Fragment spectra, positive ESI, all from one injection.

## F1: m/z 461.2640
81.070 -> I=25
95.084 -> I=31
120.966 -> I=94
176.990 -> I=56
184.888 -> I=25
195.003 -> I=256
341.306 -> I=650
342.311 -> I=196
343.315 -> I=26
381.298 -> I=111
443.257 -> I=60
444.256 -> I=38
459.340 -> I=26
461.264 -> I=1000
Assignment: The ion is C21H43NaO7P+. Observed at 516 s.

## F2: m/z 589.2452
447.219 -> I=31 C29H27N4O+
460.227 -> I=84 C32H30NO2+
461.235 -> I=59 C30H29N4O+
473.236 -> I=32
485.235 -> I=41 C32H29N4O+
505.225 -> I=72 C31H29N4O3+ (loss of C4H4O2)
529.223 -> I=97 C33H29N4O3+ (loss of C2H4O2)
530.232 -> I=72
531.235 -> I=48
533.256 -> I=597 C33H33N4O3+ (loss of C2O2)
534.259 -> I=90
564.235 -> I=38
565.283 -> I=39
589.245 -> I=1000 C35H33N4O5+ precursor
Assignment: Likely formula C35H32N4O5 ([M+H]+, ion C35H33N4O5+). Class: Tetrapyrroles and derivatives. A better scan would help confirm this. Observed at 522 s.
Possible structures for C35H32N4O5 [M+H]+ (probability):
- C=Cc1c(C)c2cc3nc(c4c5[nH]c(cc6nc(cc1[nH]2)C(C)=C6CC)c(C)c5C(=O)C4C(=O)OC)C(C=CC(=O)O)=C3C (0.28)
- other (0.72)

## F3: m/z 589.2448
447.218 -> I=52
459.220 -> I=37
460.226 -> I=115
461.234 -> I=90
492.254 -> I=45
505.223 -> I=108 C31H29N4O3+ (loss of C4H4O2)
533.256 -> I=1000 C33H33N4O3+ (loss of C2O2)
534.258 -> I=175
561.251 -> I=31
564.237 -> I=61
565.282 -> I=64
589.246 -> I=190 C35H33N4O5+ precursor
Assignment: Likely formula C35H32N4O5 ([M+H]+, ion C35H33N4O5+). Class: Tetrapyrroles and derivatives. A better scan would help confirm this. Observed at 524 s.
Possible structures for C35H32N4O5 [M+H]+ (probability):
- C=Cc1c(C)c2cc3nc(c4c5[nH]c(cc6nc(cc1[nH]2)C(C)=C6CC)c(C)c5C(=O)C4C(=O)OC)C(C=CC(=O)O)=C3C (0.28)
- other (0.72)

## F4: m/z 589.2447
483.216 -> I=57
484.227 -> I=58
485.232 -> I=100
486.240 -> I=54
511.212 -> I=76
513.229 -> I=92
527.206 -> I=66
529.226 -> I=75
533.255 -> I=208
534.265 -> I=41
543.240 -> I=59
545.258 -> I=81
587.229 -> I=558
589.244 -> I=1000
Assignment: Likely formula C35H32N4O5 ([M+H]+, ion C35H33N4O5+). Observed at 531 s.

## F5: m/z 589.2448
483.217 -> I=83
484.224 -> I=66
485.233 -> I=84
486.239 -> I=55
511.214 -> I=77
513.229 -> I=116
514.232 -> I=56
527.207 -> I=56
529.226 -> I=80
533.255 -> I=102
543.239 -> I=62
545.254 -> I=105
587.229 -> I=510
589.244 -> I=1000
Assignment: Best ion formula, uncertain: C35H33N4O5+. Observed at 532 s.

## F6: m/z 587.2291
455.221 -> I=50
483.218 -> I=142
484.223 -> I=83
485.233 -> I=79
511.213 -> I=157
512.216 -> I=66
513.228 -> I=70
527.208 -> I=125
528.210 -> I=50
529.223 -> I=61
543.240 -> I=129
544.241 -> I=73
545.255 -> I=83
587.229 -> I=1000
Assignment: Mass differences fit CO2 to 543.240, C2H4O2 to 527.208, C2H2O3 to 513.228. No formula scored well. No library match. Observed at 536 s.

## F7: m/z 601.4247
133.102 -> I=96 C10H13+
145.100 -> I=164
157.101 -> I=200 C12H13+
159.117 -> I=208 C12H15+
165.091 -> I=441 C10H13O2+
166.096 -> I=129
181.120 -> I=102
203.142 -> I=268
221.153 -> I=1000 C14H21O2+
222.159 -> I=214
287.203 -> I=102
499.214 -> I=264
500.218 -> I=143
501.227 -> I=110
Assignment: Best ion formula, uncertain: C40H57O4+. A better scan would help confirm this. Observed at 547 s.

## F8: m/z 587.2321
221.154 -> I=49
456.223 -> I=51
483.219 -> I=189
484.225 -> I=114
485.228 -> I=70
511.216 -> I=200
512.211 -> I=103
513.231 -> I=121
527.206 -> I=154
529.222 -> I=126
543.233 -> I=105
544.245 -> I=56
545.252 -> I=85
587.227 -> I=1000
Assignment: Mass differences fit C2H2O3 to 513.231. No formula scored well. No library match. Observed at 556 s.

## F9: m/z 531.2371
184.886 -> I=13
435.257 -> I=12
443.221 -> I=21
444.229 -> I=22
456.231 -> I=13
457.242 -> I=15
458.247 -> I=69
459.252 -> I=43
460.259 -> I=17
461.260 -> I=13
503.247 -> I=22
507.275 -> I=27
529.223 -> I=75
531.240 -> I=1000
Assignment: Best ion formula, uncertain: C33H31N4O3+. Observed at 556 s.

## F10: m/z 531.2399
184.891 -> I=8
429.204 -> I=8
443.226 -> I=23 C32H29NO+•
444.227 -> I=18
445.234 -> I=9
457.239 -> I=15 C31H29N4+ (loss of C2H2O3)
458.246 -> I=89 C31H30N4+•
459.252 -> I=47
460.258 -> I=20
487.250 -> I=12 C32H31N4O+ (loss of CO2)
503.243 -> I=24 C32H31N4O2+ (loss of CO)
516.216 -> I=11 C32H28N4O3+•
529.221 -> I=48
531.240 -> I=1000 C33H31N4O3+ precursor
Assignment: Best ion formula, uncertain: C33H31N4O3+. Observed at 557 s.
Possible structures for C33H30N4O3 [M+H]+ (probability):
- C=Cc1c(C)c2cc3nc(c4c5[nH]c(cc6nc(cc1[nH]2)C(C)=C6CC)c(C)c5C(=O)OC4=O)C(C=CC)=C3C (in silico) (0.16)
- other (0.84)

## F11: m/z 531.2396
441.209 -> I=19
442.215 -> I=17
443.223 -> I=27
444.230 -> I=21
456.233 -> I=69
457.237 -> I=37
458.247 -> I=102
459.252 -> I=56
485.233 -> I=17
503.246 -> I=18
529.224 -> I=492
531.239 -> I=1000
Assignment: Best ion formula, uncertain: C33H31N4O3+. Observed at 560 s.

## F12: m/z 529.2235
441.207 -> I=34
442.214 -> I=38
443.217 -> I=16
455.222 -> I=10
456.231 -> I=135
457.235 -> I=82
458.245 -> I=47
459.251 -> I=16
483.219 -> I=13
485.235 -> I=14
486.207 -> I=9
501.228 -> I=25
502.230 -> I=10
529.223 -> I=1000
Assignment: Mass differences fit CO to 501.228, CO2 to 485.235. No formula scored well. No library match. Observed at 562 s.

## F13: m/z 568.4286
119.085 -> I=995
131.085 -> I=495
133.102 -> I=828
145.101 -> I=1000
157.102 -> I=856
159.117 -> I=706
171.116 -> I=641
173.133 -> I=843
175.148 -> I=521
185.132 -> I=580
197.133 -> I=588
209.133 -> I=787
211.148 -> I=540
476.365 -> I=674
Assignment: Small ions: 173.133 C13H17+, 159.117 C12H15+, 157.102 C12H13+, 145.101 C11H13+, 131.085 C10H11+, 119.085 C9H11+. No formula scored well. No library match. Observed at 586 s.

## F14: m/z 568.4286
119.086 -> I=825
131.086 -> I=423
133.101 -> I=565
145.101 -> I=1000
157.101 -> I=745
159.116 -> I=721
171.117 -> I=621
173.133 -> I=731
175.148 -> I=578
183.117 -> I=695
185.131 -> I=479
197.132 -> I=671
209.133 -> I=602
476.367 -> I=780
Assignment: Small ions: 173.133 C13H17+, 171.117 C13H15+, 157.101 C12H13+, 145.101 C11H13+, 133.101 C10H13+, 131.086 C10H11+, 119.086 C9H11+. Tentative formulas, best first: C36H59NO2P+ (score 0.09, explains 90%). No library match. Observed at 589 s.

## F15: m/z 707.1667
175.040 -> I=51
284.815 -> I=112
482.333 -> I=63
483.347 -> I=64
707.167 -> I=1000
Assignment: Reads as siloxane background ion. A better scan would help confirm this. Observed at 594 s.

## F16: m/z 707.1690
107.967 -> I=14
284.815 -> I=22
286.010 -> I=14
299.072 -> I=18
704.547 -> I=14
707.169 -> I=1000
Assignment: Reads as siloxane background ion. A better scan would help confirm this. Observed at 597 s.

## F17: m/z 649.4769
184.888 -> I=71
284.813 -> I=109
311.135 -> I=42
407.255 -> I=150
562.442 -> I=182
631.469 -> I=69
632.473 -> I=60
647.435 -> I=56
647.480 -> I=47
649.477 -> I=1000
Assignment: Best ion formula, uncertain: C35H66N2NaO7+. A better scan would help confirm this. Observed at 603 s.

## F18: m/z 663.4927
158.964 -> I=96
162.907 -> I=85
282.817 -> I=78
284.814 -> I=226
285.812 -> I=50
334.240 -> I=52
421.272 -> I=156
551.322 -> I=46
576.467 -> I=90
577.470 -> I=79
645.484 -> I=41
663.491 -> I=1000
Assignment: The ion is C36H68N2NaO7+. A better scan would help confirm this. Observed at 619 s.

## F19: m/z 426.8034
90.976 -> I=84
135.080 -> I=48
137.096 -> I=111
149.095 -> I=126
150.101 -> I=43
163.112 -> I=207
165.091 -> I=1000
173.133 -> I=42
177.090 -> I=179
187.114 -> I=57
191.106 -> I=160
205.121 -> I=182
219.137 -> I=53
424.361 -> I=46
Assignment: Small ions: 163.112 C11H15O+, 137.096 C9H13O+. No formula scored well. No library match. Observed at 627 s.

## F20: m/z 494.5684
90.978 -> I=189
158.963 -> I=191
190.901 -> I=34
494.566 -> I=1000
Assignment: Best ion formula, uncertain: C34H72N+. A better scan would help confirm this. Observed at 645 s.

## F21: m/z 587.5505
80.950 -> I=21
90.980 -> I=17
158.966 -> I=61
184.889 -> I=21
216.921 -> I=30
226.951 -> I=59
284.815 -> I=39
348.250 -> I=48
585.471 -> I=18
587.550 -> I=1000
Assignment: Reads as inorganic or metal-containing ion. Observed at 654 s.

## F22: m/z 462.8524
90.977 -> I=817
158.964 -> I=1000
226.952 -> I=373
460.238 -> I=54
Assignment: Likely salt cluster ion: C4H8O10Cl2Na6K+. Observed at 668 s.

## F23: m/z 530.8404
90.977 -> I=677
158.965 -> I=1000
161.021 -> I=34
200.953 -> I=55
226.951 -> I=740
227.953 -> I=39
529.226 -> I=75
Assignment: Likely salt cluster ion: C5H9O12Cl2Na7K+. Observed at 669 s.

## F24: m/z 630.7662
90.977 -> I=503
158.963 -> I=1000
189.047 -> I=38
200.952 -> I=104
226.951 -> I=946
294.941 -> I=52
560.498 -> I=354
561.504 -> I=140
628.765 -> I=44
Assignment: Reads as inorganic or metal-containing ion. Observed at 674 s.

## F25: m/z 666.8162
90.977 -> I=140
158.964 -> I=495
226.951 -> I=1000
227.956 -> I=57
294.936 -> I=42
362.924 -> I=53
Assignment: Reads as inorganic or metal-containing ion. Observed at 675 s.

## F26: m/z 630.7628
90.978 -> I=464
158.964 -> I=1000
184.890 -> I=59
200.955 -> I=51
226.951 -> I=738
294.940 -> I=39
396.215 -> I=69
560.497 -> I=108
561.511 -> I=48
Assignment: Reads as inorganic or metal-containing ion. Observed at 675 s.

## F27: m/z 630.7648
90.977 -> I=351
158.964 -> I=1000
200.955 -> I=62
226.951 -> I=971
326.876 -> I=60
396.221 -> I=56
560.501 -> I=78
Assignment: Reads as inorganic or metal-containing ion. Observed at 677 s.

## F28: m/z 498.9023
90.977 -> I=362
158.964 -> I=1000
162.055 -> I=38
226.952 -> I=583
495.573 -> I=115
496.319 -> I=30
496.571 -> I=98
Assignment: Likely salt cluster ion: C7H3O10F6Na6+. Observed at 678 s.

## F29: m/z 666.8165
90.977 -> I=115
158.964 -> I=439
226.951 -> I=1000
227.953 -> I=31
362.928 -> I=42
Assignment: Reads as inorganic or metal-containing ion. Observed at 679 s.

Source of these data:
Sample origin: Kyphosus vaigiensis
MS platform: maXis
Preparation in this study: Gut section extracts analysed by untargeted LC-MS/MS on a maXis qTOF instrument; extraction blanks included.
This injection: setting: wild-caught; material: hindgut; treatment: wild diet
Title: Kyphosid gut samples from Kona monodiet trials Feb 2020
